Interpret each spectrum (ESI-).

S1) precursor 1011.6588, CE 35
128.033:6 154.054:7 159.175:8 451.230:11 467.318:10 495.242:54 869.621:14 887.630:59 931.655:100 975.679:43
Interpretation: Mass differences fit HCl to 975.679. No formula scored well. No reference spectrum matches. tR 4.2 min.

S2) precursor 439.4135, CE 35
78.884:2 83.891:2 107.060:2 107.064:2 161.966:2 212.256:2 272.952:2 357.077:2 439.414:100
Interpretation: The ion is C28H55O3-. A better scan would help confirm this. tR 4.2 min.

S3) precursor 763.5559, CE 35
130.086:6[C6H12NO2-] 168.113:5[C8H14N3O-] 186.123:5[C8H16N3O2-] 199.180:2 308.294:3 312.264:2 377.315:4 425.274:6[C21H37N4O5-] 460.388:34[C28H50N3O2-] 478.399:37 508.409:18 717.550:100[C41H73N4O6- (loss of CH2O2)]
Interpretation: Ion formula probably C42H75N4O8-. tR 4.3 min.

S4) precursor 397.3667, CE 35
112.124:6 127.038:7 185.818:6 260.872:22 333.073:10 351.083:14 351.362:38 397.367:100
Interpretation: Ion formula probably C25H49O3-. tR 4.4 min.

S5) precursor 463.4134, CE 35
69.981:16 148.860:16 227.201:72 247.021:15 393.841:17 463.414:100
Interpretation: Candidate ion formulas, none certain: C30H55O3- (score 0.15, explains 35%). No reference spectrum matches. tR 4.5 min.

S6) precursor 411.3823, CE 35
78.898:6 80.067:5 83.957:5 116.074:5 135.870:6 365.377:34[C25H49O- (loss of CH2O2)] 411.382:100[C26H51O3- (precursor)]
Interpretation: Ion formula probably C26H51O3-. tR 4.5 min.

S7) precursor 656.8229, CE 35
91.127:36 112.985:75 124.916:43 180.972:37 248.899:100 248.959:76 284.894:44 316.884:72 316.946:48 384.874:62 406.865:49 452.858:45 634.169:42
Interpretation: Reads as inorganic or metal-containing ion. The spectrum may be mixed. tR 4.6 min.

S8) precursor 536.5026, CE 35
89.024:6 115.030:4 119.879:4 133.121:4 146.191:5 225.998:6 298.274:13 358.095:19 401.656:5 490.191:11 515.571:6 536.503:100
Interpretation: Ion C34H66NO3-, likely [M-H]- of C34H67NO3; structure open. tR 4.6 min.

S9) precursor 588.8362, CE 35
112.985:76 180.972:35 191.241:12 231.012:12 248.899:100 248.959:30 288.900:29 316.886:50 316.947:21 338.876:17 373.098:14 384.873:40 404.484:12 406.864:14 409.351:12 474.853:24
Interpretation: Reads as inorganic or metal-containing ion. The spectrum may be mixed. tR 4.6 min.

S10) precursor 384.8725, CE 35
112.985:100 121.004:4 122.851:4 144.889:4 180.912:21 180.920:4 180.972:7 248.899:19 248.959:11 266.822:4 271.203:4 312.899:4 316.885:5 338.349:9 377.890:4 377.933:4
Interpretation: Reads as inorganic or metal-containing ion. The spectrum may be mixed. tR 4.6 min.

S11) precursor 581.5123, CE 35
281.247:15[C18H33O2-] 299.258:100[C18H35O3-] 581.513:72[C36H69O5- (precursor)]
Interpretation: Ion formula probably C36H69O5-. Class: Fatty Acyls. tR 4.6 min.

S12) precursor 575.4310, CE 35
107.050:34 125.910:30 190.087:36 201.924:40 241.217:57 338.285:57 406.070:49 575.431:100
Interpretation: Ion formula probably C35H59O6-. A better scan would help confirm this. tR 4.6 min.

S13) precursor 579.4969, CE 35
112.985:32 168.894:18 177.036:17 221.133:16[C17H17-] 232.856:19 235.877:17 297.242:100[C18H33O3-] 299.256:20[C18H35O3-] 533.458:24[C34H61O4- (loss of C2H6O)] 579.497:87[C36H67O5- (precursor)]
Interpretation: Ion formula probably C36H67O5-. tR 4.6 min.

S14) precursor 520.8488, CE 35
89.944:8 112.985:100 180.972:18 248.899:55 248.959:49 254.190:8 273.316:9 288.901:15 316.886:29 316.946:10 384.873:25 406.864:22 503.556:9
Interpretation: Reads as inorganic or metal-containing ion. The spectrum may be mixed. tR 4.6 min.

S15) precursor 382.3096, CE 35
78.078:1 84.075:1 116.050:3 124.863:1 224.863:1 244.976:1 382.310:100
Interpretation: Ion formula probably C26H40NO-. A better scan would help confirm this. tR 4.7 min.

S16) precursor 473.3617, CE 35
112.985:12 126.057:8 186.796:8 429.372:33[C29H49O2- (loss of CO2)] 455.350:17[C30H47O3- (loss of H2O)] 473.362:100[C30H49O4- (precursor)]
Interpretation: Ion formula probably C30H49O4-. tR 4.7 min.

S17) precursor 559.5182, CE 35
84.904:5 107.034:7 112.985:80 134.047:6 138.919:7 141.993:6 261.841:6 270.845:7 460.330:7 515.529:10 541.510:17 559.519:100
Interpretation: Reads as inorganic or metal-containing ion. The spectrum may be mixed. tR 4.7 min.

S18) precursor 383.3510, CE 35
70.071:6 84.008:9 90.085:6 226.943:7 236.156:7 326.058:9 337.346:44[C23H45O- (loss of CH2O2)] 383.351:100[C24H47O3- (precursor)]
Interpretation: Ion formula probably C24H47O3-. The spectrum may be mixed. tR 4.7 min.

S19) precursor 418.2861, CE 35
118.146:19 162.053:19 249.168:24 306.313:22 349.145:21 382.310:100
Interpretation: Ion formula probably C26H41ClNO-. This ion alone may not settle the call. Some main peaks are unassigned, so the spectrum may be mixed. tR 4.8 min.

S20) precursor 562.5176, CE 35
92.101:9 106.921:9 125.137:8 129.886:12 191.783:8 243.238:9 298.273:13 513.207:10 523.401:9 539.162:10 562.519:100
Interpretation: Ion formula probably C36H68NO3-. A better scan would help confirm this. tR 4.8 min.

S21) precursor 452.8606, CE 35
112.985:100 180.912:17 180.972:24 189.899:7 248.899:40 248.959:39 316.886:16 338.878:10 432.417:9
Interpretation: Reads as inorganic or metal-containing ion. The spectrum may be mixed. tR 4.8 min.

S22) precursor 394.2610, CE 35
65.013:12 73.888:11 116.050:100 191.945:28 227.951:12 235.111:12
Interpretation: No formula scored well. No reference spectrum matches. tR 4.9 min.

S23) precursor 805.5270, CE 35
107.016:9 112.914:7 112.985:100[C2H2NaO4-] 116.937:8 118.994:8 125.975:8 200.231:12 212.970:11 267.253:12 333.292:11[C21H37N2O-] 369.954:11 444.227:13[C18H35N3NaO8-] 576.071:12 627.518:69 759.616:36 780.633:13 784.377:13
Interpretation: Ion formula probably C41H74N4NaO10-. This ion alone may not settle the call. tR 4.9 min.

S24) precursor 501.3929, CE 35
101.009:5 106.975:8 161.113:6 164.041:6 215.972:5 279.210:5 457.403:33[C31H53O2- (loss of CO2)] 460.167:5 483.383:19[C32H51O3- (loss of H2O)] 501.393:100[C32H53O4- (precursor)]
Interpretation: Ion formula probably C32H53O4-. tR 4.9 min.
Candidates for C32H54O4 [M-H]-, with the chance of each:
  8-[2-(7-carboxyheptyl)-4-decylphenyl]octanoic acid, CCCCCCCCCCc1ccc(CCCCCCCC(=O)O)c(CCCCCCCC(=O)O)c1, p=10%
  9-[2-(8-carboxyoctyl)-4-octylphenyl]nonanoic acid, CCCCCCCCc1ccc(CCCCCCCCC(=O)O)c(CCCCCCCCC(=O)O)c1, p=9%
  10-[2-(9-carboxynonyl)-4-hexylphenyl]decanoic acid, CCCCCCc1ccc(CCCCCCCCCC(=O)O)c(CCCCCCCCCC(=O)O)c1, p=9%
  not listed, p=72%

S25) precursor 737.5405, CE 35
116.071:6[C5H10NO2-] 168.113:5[C8H14N3O-] 171.149:2 186.124:6[C8H16N3O2-] 215.138:2 310.310:4 379.331:4 397.244:7[C19H33N4O5-] 462.404:30[C28H52N3O2-] 480.415:31 510.425:8 691.535:100[C39H71N4O6- (loss of CH2O2)]
Interpretation: Ion formula probably C40H73N4O8-. tR 4.9 min.

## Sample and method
Sample origin: Homo sapiens
Mass spectrometer: Obitrap ID-X Tribrid
Sample: decomposition stage: Skeletonised; clinical group: deceased body donor; time: 834 days post-mortem; material: tibial bone; method: HILIC, negative ESI, metabolomics
Title: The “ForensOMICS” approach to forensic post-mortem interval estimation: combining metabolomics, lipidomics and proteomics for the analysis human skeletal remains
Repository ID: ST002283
